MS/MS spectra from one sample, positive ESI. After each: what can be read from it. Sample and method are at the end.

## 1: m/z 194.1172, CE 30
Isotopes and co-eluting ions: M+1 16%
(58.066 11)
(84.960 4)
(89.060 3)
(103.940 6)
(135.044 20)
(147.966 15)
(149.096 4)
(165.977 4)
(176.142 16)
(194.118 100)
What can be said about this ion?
Ion formula probably C11H16NO2+. A better scan would help confirm this. Retention time: 6.5 min.

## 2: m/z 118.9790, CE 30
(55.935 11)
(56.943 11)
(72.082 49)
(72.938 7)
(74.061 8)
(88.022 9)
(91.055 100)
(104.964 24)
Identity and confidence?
Reads as inorganic or metal-containing ion. A better scan would help confirm this. Estimated probability 0.78. Retention time: 6.5 min.

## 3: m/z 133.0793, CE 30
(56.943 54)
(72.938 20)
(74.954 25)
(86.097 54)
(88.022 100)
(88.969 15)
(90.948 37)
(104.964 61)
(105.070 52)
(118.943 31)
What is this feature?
Ion formula probably C5H13N2S+. Some main peaks are unassigned, so the spectrum may be mixed. Retention time: 6.4 min.

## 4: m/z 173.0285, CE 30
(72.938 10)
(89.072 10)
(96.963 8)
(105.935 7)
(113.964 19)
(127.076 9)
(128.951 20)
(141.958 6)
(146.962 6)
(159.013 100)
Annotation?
Reads as inorganic or metal-containing ion. Estimated probability 0.80. Retention time: 6.5 min.

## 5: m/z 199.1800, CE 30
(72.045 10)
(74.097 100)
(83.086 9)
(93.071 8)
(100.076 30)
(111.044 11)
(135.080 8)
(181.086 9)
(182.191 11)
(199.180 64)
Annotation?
Ion C11H23N2O+, likely [M+H]+ of C11H22N2O; structure open. Likely class: Organic carbonic acids and derivatives. Estimated probability 0.90. Retention time: 6.5 min.
Chance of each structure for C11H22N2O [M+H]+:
  3-cyclohexyl-1,1-diethylurea, CCN(CC)C(=O)NC1CCCCC1 (0.42)
  3-(cyclopentylmethyl)-1,1-diethylurea, CCN(CC)C(=O)NCC1CCCC1 (0.06)
  none of these (0.52)
Peaks:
  199.180 = C11H23N2O+ (precursor)
  100.076 = C5H10NO+ loss of C6H13N
  93.071 = C7H9+
  83.086 = C6H11+
  74.097 = C4H12N+
  72.045 = C3H6NO+

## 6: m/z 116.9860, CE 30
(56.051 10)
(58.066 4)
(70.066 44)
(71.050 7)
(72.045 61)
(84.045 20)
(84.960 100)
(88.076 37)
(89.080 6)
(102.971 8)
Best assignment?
Mass differences fit CH4O to 84.960. No formula scored well. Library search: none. Retention time: 6.4 min.

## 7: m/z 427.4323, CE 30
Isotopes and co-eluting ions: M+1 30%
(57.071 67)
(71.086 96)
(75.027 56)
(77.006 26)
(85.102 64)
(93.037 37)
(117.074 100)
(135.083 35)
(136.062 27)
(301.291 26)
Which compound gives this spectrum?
Small ions: 136.062 C5H6N5+, 85.102 C6H13+, 71.086 C5H11+. Possible markers: 136.062 (protonated adenine). No formula scored well. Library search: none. Retention time: 6.4 min.

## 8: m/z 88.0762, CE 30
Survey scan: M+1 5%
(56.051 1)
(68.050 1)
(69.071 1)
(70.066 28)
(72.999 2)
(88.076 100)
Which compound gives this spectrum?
Ion formula C4H10NO+; adduct and structure open. Estimated probability 0.92. Retention time: 6.5 min.
Chance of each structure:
  Diethanolamine, OCCNCCO as [M+H-H2O]+ (0.28)
  1,2-dimethylaziridin-2-ol, CN1CC1(C)O as [M+H]+ (0.05)
  2-(1-Aziridinyl)ethanol, OCCN1CC1 as [M+H]+ (0.04)
  none of these (0.63)
Peaks:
  88.076 = C4H10NO+ (precursor)
  70.066 = C4H8N+ loss of H2O

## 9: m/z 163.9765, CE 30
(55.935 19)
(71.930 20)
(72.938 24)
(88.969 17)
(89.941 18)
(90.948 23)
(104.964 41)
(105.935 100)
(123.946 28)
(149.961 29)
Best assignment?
Reads as inorganic or metal-containing ion. Estimated probability 0.80. Retention time: 6.4 min.

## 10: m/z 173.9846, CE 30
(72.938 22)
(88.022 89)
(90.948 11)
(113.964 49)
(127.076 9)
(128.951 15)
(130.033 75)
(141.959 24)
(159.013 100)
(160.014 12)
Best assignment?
Reads as inorganic or metal-containing ion. Estimated probability 0.80. Retention time: 6.4 min.

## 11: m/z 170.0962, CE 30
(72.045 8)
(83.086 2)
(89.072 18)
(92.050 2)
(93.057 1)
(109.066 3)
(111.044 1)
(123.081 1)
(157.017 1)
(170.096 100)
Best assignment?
Ion formula C12H12N+; adduct and structure open. Retention time: 6.5 min.

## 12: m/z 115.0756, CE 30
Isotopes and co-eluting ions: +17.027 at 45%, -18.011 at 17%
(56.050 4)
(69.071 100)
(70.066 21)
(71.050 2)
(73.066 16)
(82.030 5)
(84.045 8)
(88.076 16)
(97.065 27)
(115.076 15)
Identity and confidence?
Mass differences fit H2O to 97.065, C2H2O to 73.066, CH2O2 to 69.071. Small ions: 97.065 C6H9O+. No formula scored well. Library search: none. Retention time: 6.4 min.

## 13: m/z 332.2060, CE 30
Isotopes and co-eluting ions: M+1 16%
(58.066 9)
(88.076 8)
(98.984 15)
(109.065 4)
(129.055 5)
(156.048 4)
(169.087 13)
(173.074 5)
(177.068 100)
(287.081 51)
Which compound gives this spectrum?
Small ions: 169.087 C9H13O3+, 88.076 C4H10NO+. No formula scored well. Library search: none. Retention time: 6.5 min.

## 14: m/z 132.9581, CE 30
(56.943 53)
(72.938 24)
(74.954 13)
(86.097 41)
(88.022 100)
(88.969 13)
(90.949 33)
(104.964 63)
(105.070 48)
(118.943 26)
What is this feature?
Reads as inorganic or metal-containing ion. Estimated probability 0.80. The spectrum may be mixed. Retention time: 6.5 min.

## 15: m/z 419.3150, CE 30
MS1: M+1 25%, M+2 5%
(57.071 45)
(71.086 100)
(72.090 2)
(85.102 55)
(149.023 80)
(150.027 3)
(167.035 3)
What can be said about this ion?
Ion formula probably C26H43O4+. The call may need more than this one scan. Estimated probability 0.81. Retention time: 6.5 min.
Peaks:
  149.023 = C8H5O3+
  85.102 = C6H13+
  71.086 = C5H11+
  57.071 = C4H9+

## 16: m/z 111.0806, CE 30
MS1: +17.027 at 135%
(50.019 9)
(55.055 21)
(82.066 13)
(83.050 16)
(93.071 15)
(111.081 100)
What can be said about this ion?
Ion C7H11O+, likely [M+H]+ of C7H10O; structure open. Estimated probability 0.74. Retention time: 6.4 min.
Peaks:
  111.081 = C7H11O+ (precursor)
  93.071 = C7H9+ loss of H2O
  83.050 = C5H7O+ loss of C2H4
  55.055 = C4H7+ loss of C3H4O

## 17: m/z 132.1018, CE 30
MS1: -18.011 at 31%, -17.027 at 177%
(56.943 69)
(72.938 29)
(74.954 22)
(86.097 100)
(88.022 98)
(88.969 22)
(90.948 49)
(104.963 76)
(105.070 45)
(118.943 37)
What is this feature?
Ion formula C6H14NO2+; adduct and structure open. Some main peaks are unassigned, so the spectrum may be mixed. Retention time: 6.5 min.

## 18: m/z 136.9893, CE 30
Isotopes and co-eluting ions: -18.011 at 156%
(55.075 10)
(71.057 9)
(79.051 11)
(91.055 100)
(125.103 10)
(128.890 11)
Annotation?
Reads as inorganic or metal-containing ion. A better scan would help confirm this. Estimated probability 0.78. Retention time: 6.4 min.

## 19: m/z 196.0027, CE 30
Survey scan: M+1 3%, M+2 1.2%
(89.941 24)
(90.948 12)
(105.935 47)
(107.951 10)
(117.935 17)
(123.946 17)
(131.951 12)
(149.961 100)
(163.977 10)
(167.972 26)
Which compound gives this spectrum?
Reads as inorganic or metal-containing ion. Estimated probability 0.80. Retention time: 6.4 min.

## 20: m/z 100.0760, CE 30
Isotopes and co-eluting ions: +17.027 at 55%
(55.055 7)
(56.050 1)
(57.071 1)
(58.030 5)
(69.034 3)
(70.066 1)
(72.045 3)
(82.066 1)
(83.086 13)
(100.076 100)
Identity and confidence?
Mass differences fit C2H4 to 72.045, CH5N to 69.034, C3H6 to 58.030, CH3NO to 55.055. Small ions: 82.066 C5H8N+, 72.045 C3H6NO+, 69.034 C4H5O+, 56.050 C3H6N+. No formula scored well. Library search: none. Retention time: 6.4 min.

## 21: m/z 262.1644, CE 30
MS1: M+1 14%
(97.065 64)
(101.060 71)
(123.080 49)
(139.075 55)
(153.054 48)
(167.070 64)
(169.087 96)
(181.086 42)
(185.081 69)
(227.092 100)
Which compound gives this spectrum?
Ion formula probably C12H24NO5+. Estimated probability 0.61. Retention time: 6.4 min.
Peaks:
  185.081 = C9H13O4+ loss of C3H11NO
  181.086 = C10H13O3+ loss of C2H11NO2
  169.087 = C9H13O3+ loss of C3H11NO2
  139.075 = C8H11O2+
  123.080 = C8H11O+
  101.060 = C5H9O2+
  97.065 = C6H9O+

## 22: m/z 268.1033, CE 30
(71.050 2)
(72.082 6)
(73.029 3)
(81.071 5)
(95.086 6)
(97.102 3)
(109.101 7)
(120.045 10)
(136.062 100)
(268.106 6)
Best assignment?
Likely Adenosine, Nc1ncnc2c1ncn2C1OC(CO)C(O)C1O or a close isomer (C10H13N5O4, [M+H]+). Likely class: Purine nucleosides. Estimated probability 0.78. Retention time: 6.4 min.
Chance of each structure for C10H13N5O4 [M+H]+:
  Adenosine, Nc1ncnc2c1ncn2C1OC(CO)C(O)C1O (0.39)
  none of these (0.61)
Peaks:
  268.106 = C10H14N5O4+ (precursor)
  136.062 = C5H6N5+
  120.045 = C7H6NO+
  95.086 = C7H11+
  81.071 = C6H9+
  72.082 = C4H10N+

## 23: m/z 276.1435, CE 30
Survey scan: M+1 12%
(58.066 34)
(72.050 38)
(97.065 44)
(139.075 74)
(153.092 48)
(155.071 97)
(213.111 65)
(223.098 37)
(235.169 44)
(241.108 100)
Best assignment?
Ion formula probably C12H22NO6+. Estimated probability 0.80. Retention time: 6.4 min.
Peaks:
  241.108 = C12H17O5+ loss of H2O + NH3
  223.098 = C12H15O4+ loss of 2 H2O + NH3
  155.071 = C8H11O3+
  153.092 = C9H13O2+
  139.075 = C8H11O2+
  97.065 = C6H9O+
  58.066 = C3H8N+

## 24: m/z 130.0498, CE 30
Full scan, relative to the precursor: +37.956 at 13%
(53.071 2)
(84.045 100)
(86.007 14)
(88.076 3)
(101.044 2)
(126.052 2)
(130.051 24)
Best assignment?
Ion C5H8NO3+, likely [M+H]+ of C5H7NO3; structure open. Estimated probability 0.74. Retention time: 6.4 min.
Chance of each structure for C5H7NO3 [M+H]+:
  Pyroglutamic acid, O=C1CCC(C(=O)O)N1 (0.10)
  none of these (0.90)
Peaks:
  130.051 = C5H8NO3+ (precursor)
  84.045 = C4H6NO+ loss of CH2O2

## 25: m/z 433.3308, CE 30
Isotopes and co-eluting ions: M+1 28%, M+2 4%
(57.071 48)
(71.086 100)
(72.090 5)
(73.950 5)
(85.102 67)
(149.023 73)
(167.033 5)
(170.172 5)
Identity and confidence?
Small ions: 85.102 C6H13+, 71.086 C5H11+. No formula scored well. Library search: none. Retention time: 6.4 min.

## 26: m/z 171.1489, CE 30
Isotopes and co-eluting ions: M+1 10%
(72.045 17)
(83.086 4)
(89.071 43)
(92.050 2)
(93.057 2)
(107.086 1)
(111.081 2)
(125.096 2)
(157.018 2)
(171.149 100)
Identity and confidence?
Tentatively 3-Cyclohexyl-1,1-dimethylurea, CN(C)C(=O)NC1CCCCC1 (C9H18N2O, [M+H]+). Estimated probability 0.65. Retention time: 6.5 min.
Chance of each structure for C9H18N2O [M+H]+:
  3-Cyclohexyl-1,1-dimethylurea, CN(C)C(=O)NC1CCCCC1 (0.65)
  none of these (0.35)
Peaks:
  171.149 = C9H19N2O+ (precursor)
  125.096 = C8H13O+ loss of CH6N2
  111.081 = C7H11O+ loss of C2H8N2
  92.050 = C6H6N+ loss of C3H13NO
  89.071 = C3H9N2O+ loss of C6H10
  83.086 = C6H11+ loss of C3H8N2O
  72.045 = C3H6NO+ loss of C6H13N

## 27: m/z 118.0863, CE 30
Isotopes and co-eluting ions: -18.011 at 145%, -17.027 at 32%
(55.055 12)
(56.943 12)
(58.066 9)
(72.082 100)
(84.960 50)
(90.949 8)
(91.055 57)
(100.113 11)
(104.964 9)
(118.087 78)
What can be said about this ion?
Ion formula C5H12NO2+; adduct and structure open. Retention time: 6.4 min.

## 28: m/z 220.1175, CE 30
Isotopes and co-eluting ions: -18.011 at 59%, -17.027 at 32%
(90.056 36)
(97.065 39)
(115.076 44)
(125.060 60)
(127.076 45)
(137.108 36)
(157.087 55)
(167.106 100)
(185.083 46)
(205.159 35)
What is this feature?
Ion formula C9H18NO5+; adduct and structure open. Estimated probability 0.99. Retention time: 6.4 min.
Peaks:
  157.087 = C8H13O3+ loss of CH5NO2
  127.076 = C7H11O2+ loss of C2H7NO3
  125.060 = C7H9O2+ loss of C2H9NO3
  115.076 = C6H11O2+
  97.065 = C6H9O+

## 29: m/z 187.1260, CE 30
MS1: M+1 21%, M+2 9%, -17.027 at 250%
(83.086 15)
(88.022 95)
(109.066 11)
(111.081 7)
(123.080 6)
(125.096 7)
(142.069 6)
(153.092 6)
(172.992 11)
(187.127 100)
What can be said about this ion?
Ion C9H19N2S+, likely [M+H]+ of C9H18N2S; structure open. Estimated probability 0.72. Retention time: 6.4 min.
Chance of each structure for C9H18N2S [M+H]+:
  3-cyclohexyl-1,1-dimethylthiourea, CN(C)C(=S)NC1CCCCC1 (0.45)
  none of these (0.55)
Peaks:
  187.127 = C9H19N2S+ (precursor)
  142.069 = C7H12NS+ loss of C2H7N
  88.022 = C3H6NS+ loss of C6H13N
  83.086 = C6H11+

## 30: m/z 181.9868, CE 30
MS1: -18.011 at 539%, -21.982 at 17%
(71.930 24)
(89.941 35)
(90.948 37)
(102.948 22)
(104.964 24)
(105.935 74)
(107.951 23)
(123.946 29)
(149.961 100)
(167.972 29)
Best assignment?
Reads as inorganic or metal-containing ion. Estimated probability 0.80. Retention time: 6.5 min.

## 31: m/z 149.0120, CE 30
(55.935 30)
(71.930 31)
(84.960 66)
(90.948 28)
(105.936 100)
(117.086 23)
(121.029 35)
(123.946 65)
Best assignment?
Reads as inorganic or metal-containing ion. Estimated probability 0.80. Retention time: 6.4 min.

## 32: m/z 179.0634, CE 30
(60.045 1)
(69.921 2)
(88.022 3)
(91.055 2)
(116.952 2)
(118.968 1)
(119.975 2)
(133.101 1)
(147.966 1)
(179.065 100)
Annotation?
Reads as inorganic or metal-containing ion. A better scan would help confirm this. Estimated probability 0.78. Retention time: 6.5 min.

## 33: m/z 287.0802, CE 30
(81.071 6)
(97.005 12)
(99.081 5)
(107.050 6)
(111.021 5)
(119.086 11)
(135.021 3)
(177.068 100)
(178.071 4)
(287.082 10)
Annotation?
Likely CCC1(COP(C)(=O)OC)COP(C)(=O)OC1 (C9H20O6P2, [M+H]+). Likely class: Organooxygen compounds. Estimated probability 0.76. Retention time: 6.4 min.
Chance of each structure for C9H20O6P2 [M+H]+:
  CCC1(COP(C)(=O)OC)COP(C)(=O)OC1 (0.76)
  none of these (0.24)
Peaks:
  287.082 = C9H21O6P2+ (precursor)
  177.068 = C7H14O3P+ from *CC1(CC)COP(C)(=O)OC1
  119.086 = C9H11+
  111.021 = C2H8O3P+
  107.050 = C7H7O+
  99.081 = C6H11O+
  97.005 = CH6O3P+
  81.071 = C6H9+

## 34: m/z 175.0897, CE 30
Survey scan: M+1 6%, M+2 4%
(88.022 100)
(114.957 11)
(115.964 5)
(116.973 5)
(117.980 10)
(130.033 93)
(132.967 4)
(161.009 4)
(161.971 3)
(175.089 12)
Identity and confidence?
Ion C7H15N2OS+, likely [M+H]+ of C7H14N2OS; structure open. Estimated probability 0.89. Retention time: 6.5 min.
Chance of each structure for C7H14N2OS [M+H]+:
  N,N-dimethylmorpholine-4-carbothioamide, CN(C)C(=S)N1CCOCC1 (0.37)
  none of these (0.63)
Peaks:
  175.089 = C7H15N2OS+ (precursor)
  130.033 = C5H8NOS+ loss of C2H7N
  88.022 = C3H6NS+ loss of C4H9NO

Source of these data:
Source: Homo sapiens
MS platform: Agilent 6545 QTOF
Sample metadata: extract: 80% methanol; genotype: KDM2B knockdown (shKDM2B); material: breast cancer cells; strain: MDA-MB-231; chromatography: Reversed phase; Agilent InfityLab Poroshell 120 SB-C18 (100 x 2.1mm, 2.7um)
Dataset: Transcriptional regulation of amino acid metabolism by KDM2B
